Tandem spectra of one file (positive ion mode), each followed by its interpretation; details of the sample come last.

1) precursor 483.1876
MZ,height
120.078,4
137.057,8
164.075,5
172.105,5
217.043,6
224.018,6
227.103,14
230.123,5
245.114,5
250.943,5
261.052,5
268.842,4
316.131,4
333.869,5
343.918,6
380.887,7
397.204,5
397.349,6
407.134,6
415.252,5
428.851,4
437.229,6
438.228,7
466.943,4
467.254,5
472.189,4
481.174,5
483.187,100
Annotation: Best ion formula, uncertain: C21H32NaO11+. This ion alone may not settle the call. RT = 2.6 min

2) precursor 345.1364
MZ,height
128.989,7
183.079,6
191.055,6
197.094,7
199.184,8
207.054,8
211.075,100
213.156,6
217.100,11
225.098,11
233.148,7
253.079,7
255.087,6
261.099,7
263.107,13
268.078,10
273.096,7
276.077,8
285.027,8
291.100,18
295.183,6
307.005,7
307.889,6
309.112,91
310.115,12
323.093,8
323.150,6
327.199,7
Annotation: Likely formula C19H20O6 ([M+H]+, ion C19H21O6+). A better scan would help confirm this. RT = 2.7 min.
Possible structures for C19H20O6 [M+H]+ (probability): 0.11 carpinontriol B, O=C1CCc2ccc(O)c(c2)-c2cc(ccc2O)CC(O)C(O)C1O; 0.10 Carpinontriol A, O=C1CC(O)C(O)Cc2ccc(O)c(c2)-c2cc(ccc2O)CC1O; 0.04 O=C1CC(O)Cc2ccc(O)c(c2)-c2cc(ccc2O)CC(O)C1O; 0.75 something else

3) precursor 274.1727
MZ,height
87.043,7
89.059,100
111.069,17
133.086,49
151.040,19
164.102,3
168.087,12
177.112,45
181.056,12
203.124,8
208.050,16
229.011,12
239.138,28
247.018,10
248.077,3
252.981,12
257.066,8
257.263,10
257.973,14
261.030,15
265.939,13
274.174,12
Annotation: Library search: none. No confident formula. Precursor loses H2O + NH3 to 239.138. Fragments with one fitting formula: 89.059 C4H9O2+, 87.043 C4H7O2+. Often a marker: 89.059 (polyethylene glycol unit); isomers are possible. RT = 2.9 min

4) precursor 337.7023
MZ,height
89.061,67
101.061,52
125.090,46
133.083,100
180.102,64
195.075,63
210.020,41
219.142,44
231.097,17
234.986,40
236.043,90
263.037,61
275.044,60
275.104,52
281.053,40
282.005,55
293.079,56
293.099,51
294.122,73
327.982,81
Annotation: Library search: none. No confident formula. Fragments with one fitting formula: 101.061 C5H9O2+, 89.061 C4H9O2+. Often a marker: 89.061 (polyethylene glycol unit); isomers are possible. RT = 3.1 min

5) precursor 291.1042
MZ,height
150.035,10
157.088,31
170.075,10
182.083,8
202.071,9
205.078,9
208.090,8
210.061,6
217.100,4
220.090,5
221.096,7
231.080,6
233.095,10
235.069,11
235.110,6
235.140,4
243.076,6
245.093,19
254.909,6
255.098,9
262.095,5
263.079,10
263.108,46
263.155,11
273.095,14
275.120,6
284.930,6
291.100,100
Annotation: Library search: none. No confident formula. Precursor loses H2O to 273.095, CO to 263.108. RT = 3.1 min

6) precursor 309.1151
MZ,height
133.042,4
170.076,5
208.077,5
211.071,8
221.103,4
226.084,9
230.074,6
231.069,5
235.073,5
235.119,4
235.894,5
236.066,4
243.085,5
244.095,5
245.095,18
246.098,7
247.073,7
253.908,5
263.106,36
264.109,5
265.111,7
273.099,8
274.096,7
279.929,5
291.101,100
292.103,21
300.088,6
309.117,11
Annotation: Best ion formula, uncertain: C19H17O4+. RT = 3.1 min

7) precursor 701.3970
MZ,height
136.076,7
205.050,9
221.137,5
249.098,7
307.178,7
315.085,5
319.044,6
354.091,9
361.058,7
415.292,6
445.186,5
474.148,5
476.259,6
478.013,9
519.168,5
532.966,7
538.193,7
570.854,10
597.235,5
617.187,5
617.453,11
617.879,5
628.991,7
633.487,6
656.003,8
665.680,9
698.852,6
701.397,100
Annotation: Best ion formula, uncertain: C30H62NaO16+. This ion alone may not settle the call. RT = 3.1 min

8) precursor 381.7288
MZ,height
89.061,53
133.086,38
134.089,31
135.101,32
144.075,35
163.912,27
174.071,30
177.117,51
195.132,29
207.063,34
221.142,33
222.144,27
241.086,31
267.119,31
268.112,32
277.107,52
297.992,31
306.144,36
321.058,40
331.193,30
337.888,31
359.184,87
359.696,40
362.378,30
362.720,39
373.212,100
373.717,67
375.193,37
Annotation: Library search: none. No confident formula. Fragments with one fitting formula: 135.101 C6H15O3+, 89.061 C4H9O2+. Often a marker: 89.061 (polyethylene glycol unit); isomers are possible. RT = 3.2 min

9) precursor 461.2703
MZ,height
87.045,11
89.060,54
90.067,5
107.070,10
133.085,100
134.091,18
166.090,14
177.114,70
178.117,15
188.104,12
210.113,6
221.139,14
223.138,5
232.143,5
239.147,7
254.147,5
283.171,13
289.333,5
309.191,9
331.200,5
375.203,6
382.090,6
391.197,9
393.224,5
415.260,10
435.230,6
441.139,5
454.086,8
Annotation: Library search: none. No confident formula. Fragments with one fitting formula: 89.060 C4H9O2+, 87.045 C4H7O2+. Often a marker: 89.060 (polyethylene glycol unit); isomers are possible. RT = 3.4 min

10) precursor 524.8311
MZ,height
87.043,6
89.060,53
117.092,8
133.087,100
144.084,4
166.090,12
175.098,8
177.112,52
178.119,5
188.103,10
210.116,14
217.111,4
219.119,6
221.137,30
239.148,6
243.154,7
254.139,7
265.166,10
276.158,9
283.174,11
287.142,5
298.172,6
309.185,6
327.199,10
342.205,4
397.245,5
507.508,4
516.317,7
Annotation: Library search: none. No confident formula. Fragments with one fitting formula: 89.060 C4H9O2+, 87.043 C4H7O2+. Often a marker: 89.060 (polyethylene glycol unit); isomers are possible. RT = 3.5 min

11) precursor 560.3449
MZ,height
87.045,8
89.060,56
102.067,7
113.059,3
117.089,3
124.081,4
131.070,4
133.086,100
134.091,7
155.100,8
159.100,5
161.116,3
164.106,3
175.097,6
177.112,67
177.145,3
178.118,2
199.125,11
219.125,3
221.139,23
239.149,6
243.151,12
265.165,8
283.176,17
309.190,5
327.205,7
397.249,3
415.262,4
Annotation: Best ion formula, uncertain: C34H46N3O4+. This ion alone may not settle the call. RT = 3.6 min

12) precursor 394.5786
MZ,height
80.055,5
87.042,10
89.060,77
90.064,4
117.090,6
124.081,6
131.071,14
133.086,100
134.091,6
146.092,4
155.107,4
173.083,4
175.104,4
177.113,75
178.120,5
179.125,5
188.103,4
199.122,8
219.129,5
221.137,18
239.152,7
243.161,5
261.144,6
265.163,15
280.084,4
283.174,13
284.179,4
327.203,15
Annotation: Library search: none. No confident formula. Fragments with one fitting formula: 89.060 C4H9O2+, 87.042 C4H7O2+. Often a marker: 89.060 (polyethylene glycol unit); isomers are possible. RT = 3.6 min

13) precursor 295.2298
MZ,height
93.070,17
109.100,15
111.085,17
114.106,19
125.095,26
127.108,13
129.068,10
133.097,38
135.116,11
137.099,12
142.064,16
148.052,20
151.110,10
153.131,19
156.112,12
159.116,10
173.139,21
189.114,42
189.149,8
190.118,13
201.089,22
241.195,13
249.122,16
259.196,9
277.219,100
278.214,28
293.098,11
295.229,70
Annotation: Ion formula C18H31O3+; adduct and structure open. A better scan would help confirm this. RT = 4.2 min

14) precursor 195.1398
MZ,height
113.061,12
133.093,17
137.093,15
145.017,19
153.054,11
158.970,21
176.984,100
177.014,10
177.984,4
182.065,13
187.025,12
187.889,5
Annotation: Ion formula C12H19O2+; adduct and structure open. A better scan would help confirm this. Some main peaks are unassigned, so the spectrum may be mixed. RT = 4.2 min

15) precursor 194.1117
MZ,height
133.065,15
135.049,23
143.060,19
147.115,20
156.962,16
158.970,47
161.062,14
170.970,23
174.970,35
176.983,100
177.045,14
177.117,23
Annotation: Reads as inorganic or metal-containing ion. RT = 4.2 min

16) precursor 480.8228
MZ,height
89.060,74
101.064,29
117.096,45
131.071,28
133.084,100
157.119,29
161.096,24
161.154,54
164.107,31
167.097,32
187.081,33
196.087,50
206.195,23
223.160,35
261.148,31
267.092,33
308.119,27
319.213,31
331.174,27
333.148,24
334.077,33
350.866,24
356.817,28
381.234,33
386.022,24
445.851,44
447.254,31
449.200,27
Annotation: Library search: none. No confident formula. Fragments with one fitting formula: 161.154 C9H21O2+, 89.060 C4H9O2+. Often a marker: 89.060 (polyethylene glycol unit); isomers are possible. RT = 4.3 min

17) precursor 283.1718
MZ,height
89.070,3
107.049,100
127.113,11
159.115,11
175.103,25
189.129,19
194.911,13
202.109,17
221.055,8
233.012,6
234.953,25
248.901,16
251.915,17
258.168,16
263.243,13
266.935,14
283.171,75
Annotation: Ion formula C19H23O2+; adduct and structure open. A better scan would help confirm this. RT = 4.3 min

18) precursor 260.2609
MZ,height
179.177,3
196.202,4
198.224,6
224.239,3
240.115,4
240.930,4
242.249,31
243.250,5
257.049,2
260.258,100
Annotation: Best ion formula, uncertain: C15H34NO2+. A better scan would help confirm this. RT = 4.4 min

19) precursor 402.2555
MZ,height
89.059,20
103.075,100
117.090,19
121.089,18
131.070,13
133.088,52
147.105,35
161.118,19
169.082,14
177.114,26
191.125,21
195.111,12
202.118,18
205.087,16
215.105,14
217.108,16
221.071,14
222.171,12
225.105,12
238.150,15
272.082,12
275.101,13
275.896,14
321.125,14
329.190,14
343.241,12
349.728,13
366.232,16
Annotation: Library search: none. No confident formula. Precursor loses 2 H2O to 366.232. Fragments with one fitting formula: 89.059 C4H9O2+. Often a marker: 89.059 (polyethylene glycol unit); isomers are possible. RT = 4.4 min

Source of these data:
Organism: Homo sapiens
MS platform: maXis
Study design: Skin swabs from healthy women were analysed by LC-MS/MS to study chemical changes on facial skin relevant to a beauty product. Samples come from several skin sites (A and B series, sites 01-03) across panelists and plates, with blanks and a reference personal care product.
Sample metadata: extract: ethanol-water 1:1; method: C18 reverse phase, ESI positive, maXis; clinical group: healthy; material: facial skin swab
Dataset: Shiseido skin samples
